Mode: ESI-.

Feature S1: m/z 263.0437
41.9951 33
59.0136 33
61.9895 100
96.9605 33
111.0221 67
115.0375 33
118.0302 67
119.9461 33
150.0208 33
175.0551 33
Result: Best ion formula, uncertain: C9H12ClN2O5-. Another ion of the same compound would help confirm this. RT 111 s.

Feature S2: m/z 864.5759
267.2290 12
281.2546 25
327.2404 12
375.0202 12
730.5043 50
730.5499 50
730.5803 25
730.5992 12 C45H80NO6-
731.5263 12
731.5833 12
742.5392 50 C41H77NO8P-
743.5389 25 C45H76O6P-
744.5393 25
744.5700 25 C45H79NO5P-
790.4727 12 C44H71O10P-•
790.5241 100
804.4798 25
804.4957 12 C45H73O10P-•
804.5555 38 C46H79NO8P- (C2H4O2 lost)
804.5954 25
804.6233 25
805.4964 25 C45H74O10P- (C3H9N lost)
Result: Best ion formula, uncertain: C48H83NO10P-. Likely class: Glycerophospholipids. RT 112 s.

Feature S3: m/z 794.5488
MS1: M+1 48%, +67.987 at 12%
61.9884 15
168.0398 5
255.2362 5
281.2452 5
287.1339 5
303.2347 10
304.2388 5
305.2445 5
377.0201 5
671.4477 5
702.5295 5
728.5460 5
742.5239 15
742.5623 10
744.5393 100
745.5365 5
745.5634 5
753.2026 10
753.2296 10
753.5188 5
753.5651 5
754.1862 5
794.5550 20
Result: Best ion formula, uncertain: C42H82ClNO8P-. Another ion of the same compound would help confirm this. RT 113 s.

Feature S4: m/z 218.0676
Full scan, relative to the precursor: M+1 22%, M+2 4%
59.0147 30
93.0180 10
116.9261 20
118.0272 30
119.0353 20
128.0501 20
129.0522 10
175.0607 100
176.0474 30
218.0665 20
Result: Best ion formula, uncertain: C9H8N5O2-. A better scan would help confirm this. Much of the strong signal is not assigned to this ion. RT 114 s.

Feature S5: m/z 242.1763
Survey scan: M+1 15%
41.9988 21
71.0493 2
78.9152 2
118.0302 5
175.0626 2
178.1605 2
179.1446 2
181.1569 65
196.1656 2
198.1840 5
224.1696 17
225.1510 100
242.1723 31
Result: Composition C13H24NO3-; not identified further. A better scan would help confirm this. RT 114 s.

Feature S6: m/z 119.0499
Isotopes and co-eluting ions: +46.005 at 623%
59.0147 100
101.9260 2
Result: Best ion formula, uncertain: C8H7O-. Much of the strong signal is not assigned to this ion. RT 115 s.

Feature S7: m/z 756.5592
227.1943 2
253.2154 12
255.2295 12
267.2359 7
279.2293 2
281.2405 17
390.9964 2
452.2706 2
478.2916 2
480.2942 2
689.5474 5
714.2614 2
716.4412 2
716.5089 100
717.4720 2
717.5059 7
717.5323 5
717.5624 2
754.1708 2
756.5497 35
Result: Best ion formula, uncertain: C42H79NO8P-. A better scan would help confirm this. Much of the strong signal is not assigned to this ion. The spectrum may be mixed. RT 116 s.

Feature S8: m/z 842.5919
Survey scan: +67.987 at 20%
255.2361 9
279.2339 3
281.2427 44
282.2569 3
480.3094 3
744.5505 100 C41H79NO8P- (C5H6O2 lost)
745.5438 14
768.5545 37 C43H79NO8P- (C3H6O2 lost)
769.5443 3
769.5638 3
783.5031 3
790.5513 3
792.5319 3
792.5596 3
Result: Likely the lipid PC 36:3 (C44H82NO8P, [M+CH3COO]-). A better scan would help confirm this. RT 118 s.

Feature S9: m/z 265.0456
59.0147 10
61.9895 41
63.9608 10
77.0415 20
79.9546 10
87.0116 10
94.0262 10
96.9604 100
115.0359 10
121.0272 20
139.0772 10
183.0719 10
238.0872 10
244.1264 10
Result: Low-mass fragments fit 59.0147 C2H3O2-. RT 118 s.

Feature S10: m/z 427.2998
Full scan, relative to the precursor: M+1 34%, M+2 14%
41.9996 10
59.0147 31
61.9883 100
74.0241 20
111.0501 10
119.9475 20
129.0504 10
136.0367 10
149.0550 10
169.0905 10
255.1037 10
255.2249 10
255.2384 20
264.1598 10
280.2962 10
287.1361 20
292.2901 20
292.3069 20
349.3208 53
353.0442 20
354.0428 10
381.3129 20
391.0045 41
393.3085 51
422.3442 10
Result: Low-mass fragments fit 74.0241 C2H4NO2-, 59.0147 C2H3O2-. RT 118 s.

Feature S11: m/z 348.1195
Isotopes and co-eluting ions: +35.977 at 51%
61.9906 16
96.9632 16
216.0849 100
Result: Best ion formula, uncertain: C16H18N3O6-. A better scan would help confirm this. Much of the strong signal is not assigned to this ion. RT 119 s.

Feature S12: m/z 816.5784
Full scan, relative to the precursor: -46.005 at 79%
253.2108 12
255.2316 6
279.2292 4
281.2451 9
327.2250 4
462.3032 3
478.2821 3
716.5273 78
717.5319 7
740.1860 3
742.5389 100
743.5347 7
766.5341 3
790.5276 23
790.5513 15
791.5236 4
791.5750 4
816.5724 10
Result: Composition C44H83NO10P-; not identified further. RT 122 s.

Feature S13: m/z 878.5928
61.9828 4
119.9429 4
146.9592 4
253.2108 7
253.2220 11
254.2112 4
255.2316 7 C16H31O2-
281.2498 11 C18H33O2-
716.4634 4
716.4859 18 C38H71NO9P-
716.5123 34
717.5093 7
740.1783 4
742.5389 100
743.5118 7
743.5271 7 C48H71O6-
757.4540 4
766.5263 4
790.5276 7
790.5829 11
804.5591 4
804.5830 4
816.4720 4
816.5162 11 C46H75NO9P- (C3H10O lost)
816.5724 11
816.6086 7
817.5765 7
878.5950 7 C49H85NO10P- (precursor)
Result: Likely the lipid PC 40:6 (C48H84NO8P, [M+HCOO]-). RT 122 s.

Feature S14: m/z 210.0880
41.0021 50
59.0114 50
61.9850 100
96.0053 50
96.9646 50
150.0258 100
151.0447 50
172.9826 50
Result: Best ion formula, uncertain: C9H12N3O3-. Much of the strong signal is not assigned to this ion. RT 122 s.

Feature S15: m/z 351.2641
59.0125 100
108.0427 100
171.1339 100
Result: Best ion formula, uncertain: C20H35N2O3-. May be an in-source fragment. The spectrum may be mixed. RT 122 s.

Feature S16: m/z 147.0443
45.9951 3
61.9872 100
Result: Best ion formula, uncertain: C9H7O2-. Much of the strong signal is not assigned to this ion. RT 123 s.

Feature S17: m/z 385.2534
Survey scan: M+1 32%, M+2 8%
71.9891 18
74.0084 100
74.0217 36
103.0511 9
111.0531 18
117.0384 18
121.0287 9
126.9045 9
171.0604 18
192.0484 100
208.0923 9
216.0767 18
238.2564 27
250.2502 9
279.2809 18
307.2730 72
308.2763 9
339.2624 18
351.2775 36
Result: Composition C20H37N2O3S-; not identified further. A better scan would help confirm this. RT 123 s.

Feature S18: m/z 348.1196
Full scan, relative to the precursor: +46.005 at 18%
59.0114 7
61.9895 14
74.0265 4
78.9863 4
82.0386 4
119.9414 4
126.0196 4
131.0470 4
133.0346 7
136.0481 4
146.9728 4
165.0621 4
216.0767 100 C11H10N3O2-
270.0639 4
Result: Best ion formula, uncertain: C16H18N3O6-. RT 124 s.

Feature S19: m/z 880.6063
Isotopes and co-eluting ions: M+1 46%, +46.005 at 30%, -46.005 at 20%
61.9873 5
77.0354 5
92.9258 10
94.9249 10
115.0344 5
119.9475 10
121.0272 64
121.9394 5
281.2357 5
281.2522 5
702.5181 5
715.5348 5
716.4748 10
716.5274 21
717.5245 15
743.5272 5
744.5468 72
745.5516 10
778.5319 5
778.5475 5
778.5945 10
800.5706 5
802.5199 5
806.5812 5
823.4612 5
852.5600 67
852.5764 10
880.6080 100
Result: Best ion formula, uncertain: C49H87NO10P-. RT 125 s.

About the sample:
Organism: Homo sapiens
Acquired on: ABI Sciex 6600 TripleTOF
Preparation in this study: Cells washed with PBS, extracted with cold methanol/acetonitrile (1:1), dried, redissolved in acetonitrile/water; HILIC (BEH Amide) with ammonium acetate/hydroxide and acetonitrile gradient; AB Sciex 6600 TripleTOF, positive and negative modes.
Sample metadata: material: Cultured cells; strain: PLC/PRF/5 (PLC) hepatocellular carcinoma cell line; genotype: circLARP2 knockout; chromatography: HILIC; ACQUITY UPLC BEH Amide (100 x 2.1mm,1.7um)
Project: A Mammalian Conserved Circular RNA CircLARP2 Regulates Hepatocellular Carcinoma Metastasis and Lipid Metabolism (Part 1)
